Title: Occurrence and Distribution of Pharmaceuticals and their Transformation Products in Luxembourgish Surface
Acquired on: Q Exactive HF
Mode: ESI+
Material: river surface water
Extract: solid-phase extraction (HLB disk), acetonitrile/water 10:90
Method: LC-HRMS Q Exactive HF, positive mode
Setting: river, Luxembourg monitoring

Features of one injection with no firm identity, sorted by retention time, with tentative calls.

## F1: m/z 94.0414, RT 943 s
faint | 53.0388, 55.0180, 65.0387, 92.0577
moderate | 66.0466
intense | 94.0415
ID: Precursor loses CO to 66.0466. Small ions: 65.0387 C5H5+, 53.0388 C4H5+.

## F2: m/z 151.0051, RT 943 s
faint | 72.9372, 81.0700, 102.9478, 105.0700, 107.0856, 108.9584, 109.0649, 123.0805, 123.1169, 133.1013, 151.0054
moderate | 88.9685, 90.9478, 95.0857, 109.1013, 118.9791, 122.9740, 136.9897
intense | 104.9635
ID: Likely inorganic or metal-containing ion. (p = 0.80)

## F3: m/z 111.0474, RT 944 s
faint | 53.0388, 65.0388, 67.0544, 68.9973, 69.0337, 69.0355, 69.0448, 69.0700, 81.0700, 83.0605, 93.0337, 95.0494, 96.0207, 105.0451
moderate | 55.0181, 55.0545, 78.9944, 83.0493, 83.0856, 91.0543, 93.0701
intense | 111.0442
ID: No annotation.

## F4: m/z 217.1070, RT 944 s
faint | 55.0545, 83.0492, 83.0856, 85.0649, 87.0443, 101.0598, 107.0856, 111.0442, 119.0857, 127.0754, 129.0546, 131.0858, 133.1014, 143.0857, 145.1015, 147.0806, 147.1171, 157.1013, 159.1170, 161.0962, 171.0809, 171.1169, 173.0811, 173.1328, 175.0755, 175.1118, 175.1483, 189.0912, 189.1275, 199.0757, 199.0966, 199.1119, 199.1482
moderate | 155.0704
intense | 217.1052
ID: Ranked ion formulas (unconfirmed): C10H17O5+ 0.55. The first would be C10H16O5 as [M+H]+. Assuming C10H17O5+: assigned ions: 199.0966 C10H15O4+, 173.0811 C8H13O4+, 155.0704 C8H11O3+, 129.0546 C6H9O3+, 127.0754 C7H11O2+, 119.0857 C9H11+, 111.0442 C6H7O2+, 107.0856 C8H11+, 101.0598 C5H9O2+, 87.0443 C4H7O2+, 85.0649 C5H9O+, 83.0856 C6H11+, 83.0492 C5H7O+, 55.0545 C4H7+. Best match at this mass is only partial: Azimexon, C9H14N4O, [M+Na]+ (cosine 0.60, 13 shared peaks).

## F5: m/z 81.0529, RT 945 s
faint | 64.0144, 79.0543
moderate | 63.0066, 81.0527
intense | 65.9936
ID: Tentative composition C5H6N+. What was isolated is the M+1 isotope of that ion.

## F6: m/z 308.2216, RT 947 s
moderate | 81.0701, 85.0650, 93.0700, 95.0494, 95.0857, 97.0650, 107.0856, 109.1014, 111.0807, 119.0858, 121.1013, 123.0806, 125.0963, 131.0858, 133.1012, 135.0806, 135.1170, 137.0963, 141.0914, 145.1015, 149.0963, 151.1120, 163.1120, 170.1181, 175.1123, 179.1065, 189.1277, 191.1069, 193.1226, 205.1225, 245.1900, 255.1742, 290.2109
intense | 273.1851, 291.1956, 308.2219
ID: The ion is C18H30NO3+. A better scan would help confirm this. (p = 0.98).
Peak assignments: 81.0701 = C6H9+; 85.0650 = C5H9O+; 93.0700 = C7H9+; 95.0494 = C6H7O+; 95.0857 = C7H11+; 97.0650 = C6H9O+; 107.0856 = C8H11+; 109.1014 = C8H13+; 111.0807 = C7H11O+; 119.0858 = C9H11+; 121.1013 = C9H13+; 123.0806 = C8H11O+; 125.0963 = C8H13O+; 131.0858 = C10H11+; 133.1012 = C10H13+; 135.0806 = C9H11O+; 135.1170 = C10H15+; 137.0963 = C9H13O+; 141.0914 = C8H13O2+; 145.1015 = C11H13+; 149.0963 = C10H13O+; 151.1120 = C10H15O+; 163.1120 = C11H15O+; 170.1181 = C9H16NO2+; 175.1123 = C12H15O+; 179.1065 = C11H15O2+; 189.1277 = C13H17O+; 191.1069 = C12H15O2+; 193.1226 = C12H17O2+; 205.1225 = C13H17O2+; 245.1900 = C17H25O+; 255.1742 = C18H23O+; 273.1851 = C18H25O2+; 290.2109 = C18H28NO2+; 291.1956 = C18H27O3+; 308.2219 = precursor

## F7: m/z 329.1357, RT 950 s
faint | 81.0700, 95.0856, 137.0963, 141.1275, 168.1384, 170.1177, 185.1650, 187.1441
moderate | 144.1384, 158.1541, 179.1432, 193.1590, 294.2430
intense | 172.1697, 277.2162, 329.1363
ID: Tentative composition C17H22NaO5+. This ion alone may not settle the call. Some main peaks are unassigned, so the spectrum may be mixed.

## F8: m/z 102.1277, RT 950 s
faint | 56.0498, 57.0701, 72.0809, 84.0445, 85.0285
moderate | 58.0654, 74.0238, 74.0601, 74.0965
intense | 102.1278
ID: C6H16N+; most likely C6H15N as [M+H]+. No structure assigned.

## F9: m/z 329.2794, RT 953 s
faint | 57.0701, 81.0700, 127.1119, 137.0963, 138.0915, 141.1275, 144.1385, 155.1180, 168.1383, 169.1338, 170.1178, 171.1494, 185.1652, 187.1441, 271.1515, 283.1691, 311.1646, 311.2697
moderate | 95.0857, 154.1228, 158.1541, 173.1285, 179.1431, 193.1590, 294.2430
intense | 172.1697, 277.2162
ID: Tentative composition C18H37N2O3+. This ion alone may not settle the call. (p = 0.75).
Peak assignments: 57.0701 = C4H9+; 81.0700 = C6H9+; 95.0857 = C7H11+; 127.1119 = C8H15O+; 137.0963 = C9H13O+; 138.0915 = C8H12NO+; 141.1275 = C9H17O+; 144.1385 = C8H18NO+; 154.1228 = C9H16NO+; 155.1180 = C8H15N2O+; 158.1541 = C9H20NO+; 168.1383 = C10H18NO+; 169.1338 = C9H17N2O+; 170.1178 = C9H16NO2+; 171.1494 = C9H19N2O+; 172.1697 = C10H22NO+; 173.1285 = C8H17N2O2+; 179.1431 = C12H19O+; 185.1652 = C10H21N2O+; 187.1441 = C9H19N2O2+; 294.2430 = C18H32NO2+; 311.2697 = C18H35N2O2+

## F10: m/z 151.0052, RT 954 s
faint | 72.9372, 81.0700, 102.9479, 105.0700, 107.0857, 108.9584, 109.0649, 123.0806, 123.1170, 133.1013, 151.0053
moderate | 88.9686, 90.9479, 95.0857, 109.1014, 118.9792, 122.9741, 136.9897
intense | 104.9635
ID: Likely inorganic or metal-containing ion. (p = 0.80)

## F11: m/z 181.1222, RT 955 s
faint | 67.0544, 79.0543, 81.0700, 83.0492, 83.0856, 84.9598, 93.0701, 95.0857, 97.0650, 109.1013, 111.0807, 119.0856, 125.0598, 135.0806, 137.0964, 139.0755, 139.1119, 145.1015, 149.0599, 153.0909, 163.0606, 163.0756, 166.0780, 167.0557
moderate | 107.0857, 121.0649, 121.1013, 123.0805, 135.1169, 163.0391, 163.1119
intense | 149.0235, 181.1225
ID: The ion is C11H17O2+. (p = 0.99).
Peak assignments: 67.0544 = C5H7+; 79.0543 = C6H7+; 81.0700 = C6H9+; 83.0492 = C5H7O+; 83.0856 = C6H11+; 93.0701 = C7H9+; 95.0857 = C7H11+; 97.0650 = C6H9O+; 107.0857 = C8H11+; 109.1013 = C8H13+; 111.0807 = C7H11O+; 119.0856 = C9H11+; 121.0649 = C8H9O+; 121.1013 = C9H13+; 123.0805 = C8H11O+; 125.0598 = C7H9O2+; 135.0806 = C9H11O+; 135.1169 = C10H15+; 137.0964 = C9H13O+; 139.0755 = C8H11O2+; 139.1119 = C9H15O+; 145.1015 = C11H13+; 153.0909 = C9H13O2+; 163.1119 = C11H15O+; 181.1225 = precursor

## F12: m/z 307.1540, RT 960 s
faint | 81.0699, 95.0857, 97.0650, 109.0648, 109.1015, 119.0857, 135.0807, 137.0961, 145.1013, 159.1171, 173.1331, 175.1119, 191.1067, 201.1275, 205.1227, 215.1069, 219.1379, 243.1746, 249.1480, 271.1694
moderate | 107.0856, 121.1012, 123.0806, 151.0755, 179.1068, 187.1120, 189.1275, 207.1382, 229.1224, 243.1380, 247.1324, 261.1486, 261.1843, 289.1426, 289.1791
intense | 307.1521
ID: Precursor loses H2O to 289.1426, CH2O2 to 261.1486, C2H4O2 to 247.1324, CH2O2 + H2O to 243.1380. Small ions: 173.1331 C13H17+, 159.1171 C12H15+, 145.1013 C11H13+, 135.0807 C9H11O+, 123.0806 C8H11O+, 121.1012 C9H13+, 119.0857 C9H11+, 109.1015 C8H13+, 107.0856 C8H11+, 97.0650 C6H9O+, 95.0857 C7H11+, 81.0699 C6H9+.

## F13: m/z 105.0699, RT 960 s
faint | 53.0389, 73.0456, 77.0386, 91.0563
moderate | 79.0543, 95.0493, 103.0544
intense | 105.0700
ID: The ion is C8H9+.

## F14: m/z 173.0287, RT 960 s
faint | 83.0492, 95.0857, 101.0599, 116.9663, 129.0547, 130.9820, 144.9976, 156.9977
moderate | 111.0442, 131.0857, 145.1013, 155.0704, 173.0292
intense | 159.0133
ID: Small ions: 111.0442 C6H7O2+, 101.0599 C5H9O2+, 83.0492 C5H7O+.

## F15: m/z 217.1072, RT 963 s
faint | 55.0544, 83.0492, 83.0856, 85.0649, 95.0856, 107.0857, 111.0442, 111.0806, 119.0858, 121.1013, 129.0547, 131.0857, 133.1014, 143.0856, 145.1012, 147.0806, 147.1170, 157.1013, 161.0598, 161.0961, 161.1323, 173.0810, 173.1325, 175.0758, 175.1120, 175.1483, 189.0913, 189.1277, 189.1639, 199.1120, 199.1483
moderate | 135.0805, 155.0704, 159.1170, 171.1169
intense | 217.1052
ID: Small ions: 155.0704 C8H11O3+, 147.1170 C11H15+, 129.0547 C6H9O3+, 111.0806 C7H11O+, 111.0442 C6H7O2+, 107.0857 C8H11+, 95.0856 C7H11+, 85.0649 C5H9O+, 83.0856 C6H11+, 83.0492 C5H7O+, 55.0544 C4H7+.

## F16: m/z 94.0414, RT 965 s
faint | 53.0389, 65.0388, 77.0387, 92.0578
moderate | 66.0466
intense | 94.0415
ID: Precursor loses CO to 66.0466. Small ions: 65.0388 C5H5+, 53.0389 C4H5+.
